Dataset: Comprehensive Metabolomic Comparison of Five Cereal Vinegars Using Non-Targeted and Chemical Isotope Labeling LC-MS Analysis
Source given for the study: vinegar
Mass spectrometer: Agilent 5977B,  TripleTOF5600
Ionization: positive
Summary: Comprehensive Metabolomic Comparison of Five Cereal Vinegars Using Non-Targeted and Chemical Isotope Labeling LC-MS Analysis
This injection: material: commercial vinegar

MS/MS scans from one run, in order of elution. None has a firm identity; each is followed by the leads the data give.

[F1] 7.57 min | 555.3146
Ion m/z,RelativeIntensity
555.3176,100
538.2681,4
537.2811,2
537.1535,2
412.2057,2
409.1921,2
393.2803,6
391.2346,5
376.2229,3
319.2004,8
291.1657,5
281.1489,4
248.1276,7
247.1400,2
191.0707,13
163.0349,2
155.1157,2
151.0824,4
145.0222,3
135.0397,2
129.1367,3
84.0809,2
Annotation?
Small ions: 84.0809 C5H10N+. Often a marker: 84.0809 (lysine or pipecolate immonium); isomers are possible.

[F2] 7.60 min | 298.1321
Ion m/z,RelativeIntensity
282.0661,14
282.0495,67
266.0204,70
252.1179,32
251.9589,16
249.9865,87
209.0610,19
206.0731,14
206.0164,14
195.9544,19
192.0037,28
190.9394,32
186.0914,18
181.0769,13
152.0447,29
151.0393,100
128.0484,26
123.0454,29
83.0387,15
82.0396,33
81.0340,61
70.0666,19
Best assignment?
Small ions: 123.0454 C7H7O2+.

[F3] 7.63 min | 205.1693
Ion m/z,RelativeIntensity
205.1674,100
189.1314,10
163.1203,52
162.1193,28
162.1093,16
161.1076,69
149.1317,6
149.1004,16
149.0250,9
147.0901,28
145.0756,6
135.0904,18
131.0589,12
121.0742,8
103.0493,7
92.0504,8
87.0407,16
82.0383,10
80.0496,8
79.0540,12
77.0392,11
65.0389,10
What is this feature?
Small ions: 92.0504 C6H6N+, 80.0496 C5H6N+, 79.0540 C6H7+, 77.0392 C6H5+, 65.0389 C5H5+.

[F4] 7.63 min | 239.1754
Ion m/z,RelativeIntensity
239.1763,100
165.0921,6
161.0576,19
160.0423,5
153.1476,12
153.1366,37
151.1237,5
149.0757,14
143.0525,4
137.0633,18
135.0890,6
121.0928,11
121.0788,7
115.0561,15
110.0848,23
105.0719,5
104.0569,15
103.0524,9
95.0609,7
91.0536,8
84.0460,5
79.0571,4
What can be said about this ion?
Small ions: 151.1237 C9H15N2+, 95.0609 C5H7N2+.

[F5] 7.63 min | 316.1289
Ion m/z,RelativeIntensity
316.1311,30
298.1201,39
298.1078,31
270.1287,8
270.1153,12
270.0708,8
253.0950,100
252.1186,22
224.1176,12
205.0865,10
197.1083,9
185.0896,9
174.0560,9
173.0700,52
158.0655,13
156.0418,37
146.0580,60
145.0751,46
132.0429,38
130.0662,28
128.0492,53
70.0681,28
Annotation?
Precursor loses H2O to 298.1201. Peaks explained: 173.0700 C10H9N2O+, 145.0751 C9H9N2+, 128.0492 C9H6N+. Ion C16H18N3O4+, likely [M+H]+ of C16H17N3O4; structure open.

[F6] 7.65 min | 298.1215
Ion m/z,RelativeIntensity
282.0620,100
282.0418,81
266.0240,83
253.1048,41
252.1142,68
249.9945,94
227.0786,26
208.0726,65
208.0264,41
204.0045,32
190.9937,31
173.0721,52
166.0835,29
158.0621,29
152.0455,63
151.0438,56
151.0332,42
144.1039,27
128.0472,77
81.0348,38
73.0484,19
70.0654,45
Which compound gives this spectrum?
Small ions: 81.0348 C5H5O+, 70.0654 C4H8N+. Often a marker: 70.0654 (proline immonium); isomers are possible.

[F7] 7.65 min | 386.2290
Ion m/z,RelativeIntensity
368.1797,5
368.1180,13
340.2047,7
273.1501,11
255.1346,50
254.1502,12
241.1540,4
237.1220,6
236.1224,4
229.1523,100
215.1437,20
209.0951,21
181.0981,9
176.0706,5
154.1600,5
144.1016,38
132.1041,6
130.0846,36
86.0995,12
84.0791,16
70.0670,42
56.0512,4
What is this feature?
Composition C18H32N3O6+; not identified further. A better scan would help confirm this.

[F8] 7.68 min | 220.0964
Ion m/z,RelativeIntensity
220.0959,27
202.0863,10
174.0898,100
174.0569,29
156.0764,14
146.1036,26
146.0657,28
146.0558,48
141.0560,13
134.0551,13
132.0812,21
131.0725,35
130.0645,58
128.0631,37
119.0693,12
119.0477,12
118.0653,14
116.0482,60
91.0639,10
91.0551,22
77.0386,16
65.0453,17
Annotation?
Precursor loses H2O to 202.0863, C5H7NO3 to 91.0551. Composition C12H14NO3+; not identified further.

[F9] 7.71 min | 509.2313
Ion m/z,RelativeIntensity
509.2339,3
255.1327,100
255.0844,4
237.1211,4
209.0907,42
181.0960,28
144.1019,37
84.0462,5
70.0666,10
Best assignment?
Formula candidates: C21H37N2O12+ (score 0.10, explains 77%).

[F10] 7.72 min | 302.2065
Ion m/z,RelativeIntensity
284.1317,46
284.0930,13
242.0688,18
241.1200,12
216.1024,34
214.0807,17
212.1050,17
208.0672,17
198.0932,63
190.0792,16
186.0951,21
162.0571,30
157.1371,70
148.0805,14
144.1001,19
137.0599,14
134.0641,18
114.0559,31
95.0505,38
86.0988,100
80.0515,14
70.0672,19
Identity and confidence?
Small ions: 114.0559 C5H8NO2+.

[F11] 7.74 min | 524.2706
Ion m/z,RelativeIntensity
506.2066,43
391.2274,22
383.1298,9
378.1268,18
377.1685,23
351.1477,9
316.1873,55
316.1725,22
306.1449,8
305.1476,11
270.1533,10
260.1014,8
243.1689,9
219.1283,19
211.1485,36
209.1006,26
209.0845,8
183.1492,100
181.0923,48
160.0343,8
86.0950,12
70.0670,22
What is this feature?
Best ion formula, uncertain: C24H38N5O8+.

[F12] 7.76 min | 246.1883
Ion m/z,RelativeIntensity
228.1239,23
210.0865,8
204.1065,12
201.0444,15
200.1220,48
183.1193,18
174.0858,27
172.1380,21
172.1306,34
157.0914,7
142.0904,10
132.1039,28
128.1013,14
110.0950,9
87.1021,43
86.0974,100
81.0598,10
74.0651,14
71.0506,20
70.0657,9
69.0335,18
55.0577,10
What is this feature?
Small ions: 86.0974 C5H12N+, 70.0657 C4H8N+. Often a marker: 86.0974 (leucine or isoleucine immonium); isomers are possible.

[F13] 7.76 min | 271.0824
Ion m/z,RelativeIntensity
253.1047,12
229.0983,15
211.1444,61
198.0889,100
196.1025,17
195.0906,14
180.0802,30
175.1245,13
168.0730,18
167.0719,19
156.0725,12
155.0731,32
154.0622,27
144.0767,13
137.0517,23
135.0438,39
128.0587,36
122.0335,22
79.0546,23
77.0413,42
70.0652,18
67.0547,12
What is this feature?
Small ions: 79.0546 C6H7+, 70.0652 C4H8N+, 67.0547 C5H7+. Often a marker: 70.0652 (proline immonium); isomers are possible.

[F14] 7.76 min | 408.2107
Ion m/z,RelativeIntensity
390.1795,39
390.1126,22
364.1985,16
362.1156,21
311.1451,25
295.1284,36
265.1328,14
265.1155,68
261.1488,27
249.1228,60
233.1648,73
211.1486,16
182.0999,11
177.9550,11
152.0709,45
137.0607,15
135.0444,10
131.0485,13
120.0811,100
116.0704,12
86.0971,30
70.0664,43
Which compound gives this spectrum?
Small ions: 120.0811 C8H10N+, 116.0704 C5H10NO2+, 86.0971 C5H12N+, 70.0664 C4H8N+. Often a marker: 120.0811 (phenylalanine immonium), 86.0971 (leucine or isoleucine immonium), 70.0664 (proline immonium); isomers are possible.

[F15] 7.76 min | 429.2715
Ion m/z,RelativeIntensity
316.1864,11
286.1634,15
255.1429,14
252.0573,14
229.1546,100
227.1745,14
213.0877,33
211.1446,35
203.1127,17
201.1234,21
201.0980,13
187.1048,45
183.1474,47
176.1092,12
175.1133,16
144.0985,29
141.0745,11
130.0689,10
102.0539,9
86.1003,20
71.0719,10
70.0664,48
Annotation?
Small ions: 102.0539 C4H8NO2+, 70.0664 C4H8N+. Often a marker: 70.0664 (proline immonium); isomers are possible.

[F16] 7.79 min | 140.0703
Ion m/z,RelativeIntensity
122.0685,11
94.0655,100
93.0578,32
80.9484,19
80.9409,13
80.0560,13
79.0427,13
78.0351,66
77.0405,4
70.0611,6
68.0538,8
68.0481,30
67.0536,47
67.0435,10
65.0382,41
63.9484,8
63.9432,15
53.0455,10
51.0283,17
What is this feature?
Precursor loses CH2O2 to 94.0655, C2H5NO2 to 65.0382. Ion C7H10NO2+, likely [M+H]+ of C7H9NO2; structure open. A better scan would help confirm this.

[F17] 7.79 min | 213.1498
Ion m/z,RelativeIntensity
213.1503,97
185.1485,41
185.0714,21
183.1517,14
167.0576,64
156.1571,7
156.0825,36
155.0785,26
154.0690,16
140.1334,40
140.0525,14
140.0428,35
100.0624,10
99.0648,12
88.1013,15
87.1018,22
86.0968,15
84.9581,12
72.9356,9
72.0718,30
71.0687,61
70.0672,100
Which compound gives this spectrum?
Not annotated.

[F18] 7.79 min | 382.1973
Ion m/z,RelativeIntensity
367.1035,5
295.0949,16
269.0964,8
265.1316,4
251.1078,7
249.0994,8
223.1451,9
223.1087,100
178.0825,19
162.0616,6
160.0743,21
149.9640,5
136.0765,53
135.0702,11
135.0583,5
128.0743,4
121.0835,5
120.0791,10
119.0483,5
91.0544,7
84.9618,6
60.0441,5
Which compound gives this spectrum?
Best ion formula, uncertain: C18H28N3O6+.
Chance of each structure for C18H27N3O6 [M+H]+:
  Ser-Tyr-Leu, CC(C)CC(NC(=O)C(Cc1ccc(O)cc1)NC(=O)C(N)CO)C(=O)O: 18%
  Ser-Tyr-Ile, CCC(C)C(NC(=O)C(Cc1ccc(O)cc1)NC(=O)C(N)CO)C(=O)O: 12%
  Tyr-Ser-Leu, CC(C)CC(NC(=O)C(CO)NC(=O)C(N)Cc1ccc(O)cc1)C(=O)O: 11%
  Tyr-Ser-Ile, CCC(C)C(NC(=O)C(CO)NC(=O)C(N)Cc1ccc(O)cc1)C(=O)O: 6%
  none of these: 53%

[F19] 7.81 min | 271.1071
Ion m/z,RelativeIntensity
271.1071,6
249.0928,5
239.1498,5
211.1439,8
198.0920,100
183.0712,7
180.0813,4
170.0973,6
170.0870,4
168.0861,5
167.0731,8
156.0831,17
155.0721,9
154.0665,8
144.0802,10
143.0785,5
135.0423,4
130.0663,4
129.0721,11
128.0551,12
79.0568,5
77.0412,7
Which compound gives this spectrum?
Formula candidates: C15H15N2O3+ (score 0.66, explains 47%). The first would be C15H14N2O3 as [M+H]+. Under C15H15N2O3+: fragment formulas: 198.0920 C13H12NO+, 144.0802 C10H10N+.

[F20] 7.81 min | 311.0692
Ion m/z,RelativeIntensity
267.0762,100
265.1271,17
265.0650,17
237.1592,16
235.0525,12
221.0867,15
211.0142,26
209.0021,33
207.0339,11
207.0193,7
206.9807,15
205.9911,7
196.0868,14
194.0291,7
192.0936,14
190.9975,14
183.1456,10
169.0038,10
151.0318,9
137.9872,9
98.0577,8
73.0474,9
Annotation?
Precursor loses CH2O2 to 265.0650.

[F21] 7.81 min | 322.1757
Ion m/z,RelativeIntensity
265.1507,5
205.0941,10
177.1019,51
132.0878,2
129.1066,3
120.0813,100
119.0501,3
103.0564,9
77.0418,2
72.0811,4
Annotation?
[M+H]+ of C16H23N3O4; probably Gly-Phe-Val, CC(C)C(NC(=O)C(Cc1ccccc1)NC(=O)CN)C(=O)O or a near isomer. Class: Carboxylic acids and derivatives.
Chance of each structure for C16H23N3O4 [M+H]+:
  Gly-Phe-Val, CC(C)C(NC(=O)C(Cc1ccccc1)NC(=O)CN)C(=O)O: 73%
  none of these: 27%

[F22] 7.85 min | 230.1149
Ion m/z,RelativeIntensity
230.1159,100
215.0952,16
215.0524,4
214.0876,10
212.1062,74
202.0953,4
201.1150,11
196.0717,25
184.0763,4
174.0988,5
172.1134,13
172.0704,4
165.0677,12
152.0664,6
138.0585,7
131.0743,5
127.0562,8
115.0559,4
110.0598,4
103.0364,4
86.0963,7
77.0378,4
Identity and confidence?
Precursor loses H2O to 212.1062. [M+Na]+ of C12H17NO2; best candidate, uncertain: Ciclopirox, Cc1cc(C2CCCCC2)n(O)c(=O)c1.
Chance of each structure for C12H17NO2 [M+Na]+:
  Ciclopirox, Cc1cc(C2CCCCC2)n(O)c(=O)c1: 62%
  5-aminopentyl benzoate, NCCCCCOC(=O)c1ccccc1: 7%
  none of these: 31%
